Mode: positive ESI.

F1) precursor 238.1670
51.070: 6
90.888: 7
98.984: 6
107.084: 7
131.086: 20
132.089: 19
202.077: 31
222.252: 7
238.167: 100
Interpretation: The ion is C18H21+. The selected precursor is its M+1 isotope peak. Eluted at 24.0 min. Collision energy 21.

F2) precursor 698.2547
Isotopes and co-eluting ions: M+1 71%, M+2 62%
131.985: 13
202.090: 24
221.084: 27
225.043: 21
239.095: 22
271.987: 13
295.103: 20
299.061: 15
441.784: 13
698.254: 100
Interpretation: Likely siloxane background ion. A better scan would help confirm this. (p = 0.93). Eluted at 24.1 min. Collision energy 21.

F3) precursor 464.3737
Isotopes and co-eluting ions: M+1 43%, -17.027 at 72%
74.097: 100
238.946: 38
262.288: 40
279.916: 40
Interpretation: Best ion formula, uncertain: C28H50NO4+. A better scan would help confirm this. Eluted at 24.1 min. Collision energy 21.

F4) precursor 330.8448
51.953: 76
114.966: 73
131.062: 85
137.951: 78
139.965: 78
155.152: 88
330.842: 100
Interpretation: Likely inorganic or metal-containing ion. (p = 0.65). Eluted at 24.1 min. Collision energy 21.

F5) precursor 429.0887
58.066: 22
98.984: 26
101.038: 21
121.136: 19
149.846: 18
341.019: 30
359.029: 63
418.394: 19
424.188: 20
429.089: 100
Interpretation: Likely siloxane background ion. A better scan would help confirm this. (p = 0.93) The spectrum may be mixed. Eluted at 24.1 min. Collision energy 21.

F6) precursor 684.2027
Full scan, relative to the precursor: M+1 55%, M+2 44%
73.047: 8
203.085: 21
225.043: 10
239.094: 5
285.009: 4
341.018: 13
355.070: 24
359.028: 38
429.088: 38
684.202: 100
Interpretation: Likely siloxane background ion. (p = 0.95). Eluted at 24.1 min. Collision energy 21.

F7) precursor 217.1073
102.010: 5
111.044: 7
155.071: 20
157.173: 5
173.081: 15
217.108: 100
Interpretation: Best ion formula, uncertain: C10H17O5+. The call may need more than this one scan. (p = 0.74). Eluted at 24.1 min. Collision energy 21.
Peak assignments: m/z 217.108 C10H17O5+ (precursor); m/z 173.081 C8H13O4+ (loss of C2H4O); m/z 155.071 C8H11O3+ (loss of C2H6O2); m/z 111.044 C6H7O2+
Structure candidates, most likely first: bis(2-hydroxyethyl) hexanedioate, O=C(CCCCC(=O)OCCO)OCCO as [M+H-H2O]+ (0.09); Lactone G (AA-DEG), O=C1CCCCC(=O)OCCOCCO1 as [M+H]+ (0.09); 6-[2-(2-hydroxyethoxy)ethoxy]-6-oxohexanoic acid, O=C(O)CCCCC(=O)OCCOCCO as [M+H-H2O]+ (0.06); none of these (0.76)

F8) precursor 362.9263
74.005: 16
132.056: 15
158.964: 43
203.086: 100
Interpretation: Reads as salt cluster ion (C5H5O10Na6+). A better scan would help confirm this. (p = 0.85). Eluted at 24.1 min. Collision energy 21.

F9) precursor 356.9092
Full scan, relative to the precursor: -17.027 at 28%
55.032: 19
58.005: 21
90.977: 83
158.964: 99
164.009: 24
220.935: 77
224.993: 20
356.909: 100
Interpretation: Likely inorganic or metal-containing ion. (p = 0.80). Eluted at 24.1 min. Collision energy 21.

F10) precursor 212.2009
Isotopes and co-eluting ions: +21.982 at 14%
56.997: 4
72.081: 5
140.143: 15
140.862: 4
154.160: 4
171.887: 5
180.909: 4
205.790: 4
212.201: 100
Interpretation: Best ion formula, uncertain: C13H26NO+. (p = 0.80). Eluted at 24.1 min. Collision energy 21.
Peak assignments: m/z 212.201 C13H26NO+ (precursor); m/z 154.160 C10H20N+ (loss of C3H6O); m/z 140.143 C9H18N+ (loss of C4H8O); m/z 72.081 C4H10N+

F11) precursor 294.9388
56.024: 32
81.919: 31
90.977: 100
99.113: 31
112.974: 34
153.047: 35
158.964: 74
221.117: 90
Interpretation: Reads as salt cluster ion (C4H4O8Na5+). (p = 0.96) The spectrum may be mixed. Eluted at 24.1 min. Collision energy 21.

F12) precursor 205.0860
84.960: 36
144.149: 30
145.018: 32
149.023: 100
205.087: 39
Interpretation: Best ion formula, uncertain: C12H13O3+. (p = 0.54). Eluted at 24.1 min. Collision energy 21.
Peak assignments: m/z 205.087 C12H13O3+ (precursor); m/z 149.023 C8H5O3+ (loss of C4H8)
Structure candidates for C12H14O4 [M+H-H2O]+, most likely first: Monobutyl phthalate, CCCCOC(=O)c1ccccc1C(=O)O (0.10); none of these (0.90)

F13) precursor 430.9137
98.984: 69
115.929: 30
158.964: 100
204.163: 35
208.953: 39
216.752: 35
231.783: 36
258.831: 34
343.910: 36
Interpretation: Likely inorganic or metal-containing ion. (p = 0.65) The spectrum may be mixed. Eluted at 24.1 min. Collision energy 21.

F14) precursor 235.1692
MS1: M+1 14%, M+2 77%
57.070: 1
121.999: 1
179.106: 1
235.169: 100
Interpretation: [M+H]+ of C15H22O2; a weak lead is 3,5-Ditert-butyl-4-hydroxybenzaldehyde, CC(C)(C)c1cc(C=O)cc(C(C)(C)C)c1O or something close to it. (p = 0.52). Eluted at 24.1 min. Collision energy 21.
Peak assignments: m/z 235.169 C15H23O2+ (precursor); m/z 179.106 C11H15O2+ (loss of C4H8); m/z 57.070 C4H9+
Structure candidates for C15H22O2 [M+H]+, most likely first: 3,5-Ditert-butyl-4-hydroxybenzaldehyde, CC(C)(C)c1cc(C=O)cc(C(C)(C)C)c1O (0.24); 3,5-Di-tert-butylsalicylaldehyde, CC(C)(C)c1cc(C=O)c(O)c(C(C)(C)C)c1 (0.13); none of these (0.63)

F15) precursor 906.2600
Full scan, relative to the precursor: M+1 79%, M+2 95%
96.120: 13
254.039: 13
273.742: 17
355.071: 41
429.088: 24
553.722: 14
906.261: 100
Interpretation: Likely siloxane background ion. A better scan would help confirm this. (p = 0.93). Eluted at 24.1 min. Collision energy 21.

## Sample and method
Organism: Homo sapiens; human cytomegalovirus
MS platform: Thermo Orbitrap Exploris 240
This injection: treatment: HCMV infection with vehicle (water); strain: primary human foreskin fibroblasts (HFF); method: positive mode, reversed phase C18; time: 72 hours post infection; material: cultured primary fibroblast cells; sample source: Primary human fibroblast cells (HFF)
Title: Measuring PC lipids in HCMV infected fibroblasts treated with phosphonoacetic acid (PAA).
